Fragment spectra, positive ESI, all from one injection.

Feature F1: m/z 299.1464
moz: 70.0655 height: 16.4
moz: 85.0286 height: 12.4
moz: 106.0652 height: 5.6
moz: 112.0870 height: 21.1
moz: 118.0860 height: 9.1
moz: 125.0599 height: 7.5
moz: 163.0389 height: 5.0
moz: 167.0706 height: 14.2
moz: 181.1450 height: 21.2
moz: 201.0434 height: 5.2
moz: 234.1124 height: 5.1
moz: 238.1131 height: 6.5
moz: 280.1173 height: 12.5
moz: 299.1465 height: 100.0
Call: Small ions: 118.0860 C5H12NO2+, 106.0652 C7H8N+, 85.0286 C4H5O2+, 70.0655 C4H8N+. Often a marker: 70.0655 (proline immonium); isomers are possible. No formula scored well. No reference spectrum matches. Elutes at 33 s.

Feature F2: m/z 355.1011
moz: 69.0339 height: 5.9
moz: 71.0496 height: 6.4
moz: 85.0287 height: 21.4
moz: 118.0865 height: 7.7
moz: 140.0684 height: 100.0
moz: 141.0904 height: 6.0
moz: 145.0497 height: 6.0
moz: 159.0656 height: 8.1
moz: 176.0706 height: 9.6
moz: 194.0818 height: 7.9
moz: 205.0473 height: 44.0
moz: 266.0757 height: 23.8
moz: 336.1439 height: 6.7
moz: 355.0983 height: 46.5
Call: Best ion formula, uncertain: C14H20NaO9+. A better scan would help confirm this. Elutes at 33 s.

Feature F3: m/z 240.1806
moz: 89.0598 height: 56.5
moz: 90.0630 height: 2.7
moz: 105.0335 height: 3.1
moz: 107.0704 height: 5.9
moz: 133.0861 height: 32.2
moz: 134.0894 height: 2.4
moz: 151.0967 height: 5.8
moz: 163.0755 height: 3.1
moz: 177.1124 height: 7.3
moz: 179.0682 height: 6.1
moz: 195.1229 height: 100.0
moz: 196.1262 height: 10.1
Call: [M+NH4]+ of C10H22O5, probably 3,6,9,12-Tetraoxatetradecan-1-ol, CCOCCOCCOCCOCCO. Likely class: Organooxygen compounds. Elutes at 34 s.
Candidates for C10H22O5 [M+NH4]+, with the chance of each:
  73% 3,6,9,12-Tetraoxatetradecan-1-ol, CCOCCOCCOCCOCCO
  27% none of these
Peaks:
  m/z 89.0598 C4H9O2+ (C6H17NO3 lost)
  m/z 107.0704 C4H11O3+ (C6H15NO2 lost)
  m/z 151.0967 C6H15O4+ (C4H11NO lost)
  m/z 177.1124 C8H17O4+ (C2H9NO lost)
  m/z 195.1229 C8H19O5+ (C2H7N lost)

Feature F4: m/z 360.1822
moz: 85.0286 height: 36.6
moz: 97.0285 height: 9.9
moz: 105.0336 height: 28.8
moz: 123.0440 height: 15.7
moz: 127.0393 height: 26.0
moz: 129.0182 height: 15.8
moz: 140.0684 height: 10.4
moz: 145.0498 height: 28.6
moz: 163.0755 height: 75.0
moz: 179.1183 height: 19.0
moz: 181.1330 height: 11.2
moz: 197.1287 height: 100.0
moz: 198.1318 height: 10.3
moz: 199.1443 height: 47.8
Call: Best ion formula, uncertain: C20H26NO5+. Elutes at 35 s.
Peaks:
  m/z 85.0286 C4H5O2+
  m/z 97.0285 C5H5O2+
  m/z 105.0336 C7H5O+
  m/z 123.0440 C7H7O2+
  m/z 127.0393 C6H7O3+
  m/z 129.0182 C5H5O4+
  m/z 145.0498 C6H9O4+
  m/z 163.0755 C10H11O2+ (C10H15NO3 lost)

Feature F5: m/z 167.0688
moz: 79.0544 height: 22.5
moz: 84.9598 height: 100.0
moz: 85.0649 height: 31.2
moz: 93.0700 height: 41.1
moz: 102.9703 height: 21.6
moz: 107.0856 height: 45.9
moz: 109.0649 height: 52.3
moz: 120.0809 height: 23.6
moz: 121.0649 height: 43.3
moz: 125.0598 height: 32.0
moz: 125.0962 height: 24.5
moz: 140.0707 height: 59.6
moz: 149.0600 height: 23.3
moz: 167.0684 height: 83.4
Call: Small ions: 107.0856 C8H11+, 93.0700 C7H9+, 79.0544 C6H7+. No formula scored well. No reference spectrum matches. Elutes at 35 s.

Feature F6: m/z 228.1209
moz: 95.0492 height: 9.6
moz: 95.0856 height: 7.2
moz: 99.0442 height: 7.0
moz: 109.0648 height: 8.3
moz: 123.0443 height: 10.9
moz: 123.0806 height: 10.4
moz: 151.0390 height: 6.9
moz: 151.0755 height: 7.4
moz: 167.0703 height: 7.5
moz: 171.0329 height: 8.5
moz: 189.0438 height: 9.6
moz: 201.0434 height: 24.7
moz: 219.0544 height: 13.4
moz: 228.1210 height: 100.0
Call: Best ion formula, uncertain: C9H19NNaO4+. A better scan would help confirm this. Elutes at 36 s.
Peaks:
  m/z 95.0492 C6H7O+ (C3H12NNaO3 lost)
  m/z 95.0856 C7H11+ (C2H8NNaO4 lost)
  m/z 99.0442 C5H7O2+ (C4H12NNaO2 lost)
  m/z 109.0648 C7H9O+ (C2H10NNaO3 lost)
  m/z 123.0443 C7H7O2+ (C2H12NNaO2 lost)
  m/z 151.0755 C9H11O2+ (H8NNaO2 lost)
  m/z 228.1210 C9H19NNaO4+ (precursor)

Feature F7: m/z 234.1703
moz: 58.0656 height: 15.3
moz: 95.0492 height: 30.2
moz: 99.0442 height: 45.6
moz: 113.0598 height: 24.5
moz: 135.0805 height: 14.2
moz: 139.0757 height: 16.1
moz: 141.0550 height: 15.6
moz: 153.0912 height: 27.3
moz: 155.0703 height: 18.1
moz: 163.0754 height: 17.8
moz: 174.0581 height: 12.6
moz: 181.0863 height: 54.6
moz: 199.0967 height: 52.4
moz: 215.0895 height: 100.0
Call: Best ion formula, uncertain: C11H24NO4+. A better scan would help confirm this. Elutes at 36 s.

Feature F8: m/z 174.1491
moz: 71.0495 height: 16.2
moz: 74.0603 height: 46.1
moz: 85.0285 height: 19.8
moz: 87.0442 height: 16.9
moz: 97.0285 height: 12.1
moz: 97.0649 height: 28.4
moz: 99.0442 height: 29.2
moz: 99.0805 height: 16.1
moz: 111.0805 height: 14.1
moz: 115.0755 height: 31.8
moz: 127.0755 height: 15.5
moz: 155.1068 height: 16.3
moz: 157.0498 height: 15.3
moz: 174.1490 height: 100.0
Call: [M+H]+ of C9H19NO2; best candidate, uncertain: CC1(C)CC(O)CC(C)(C)N1O. Elutes at 36 s.
Candidates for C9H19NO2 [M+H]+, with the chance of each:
  55% CC1(C)CC(O)CC(C)(C)N1O
  3% 3,3,7,7-tetramethyloxazepan-5-ol, CC1(C)CC(O)CC(C)(C)ON1
  42% none of these
Peaks:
  m/z 71.0495 C4H7O+ (C5H13NO lost)
  m/z 74.0603 C3H8NO+ (C6H12O lost)
  m/z 85.0285 C4H5O2+ (C5H15N lost)
  m/z 87.0442 C4H7O2+ (C5H13N lost)
  m/z 97.0649 C6H9O+ (C3H11NO lost)
  m/z 99.0805 C6H11O+ (C3H9NO lost)
  m/z 111.0805 C7H11O+ (C2H9NO lost)
  m/z 115.0755 C6H11O2+ (C3H9N lost)
  m/z 174.1490 C9H20NO2+ (precursor)

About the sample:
Species: Homo sapiens
Acquired on: Q Exactive
Method: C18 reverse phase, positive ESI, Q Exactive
Extract: ethanol-water (9:1)
Time: day 2
Material: oral cavity swab
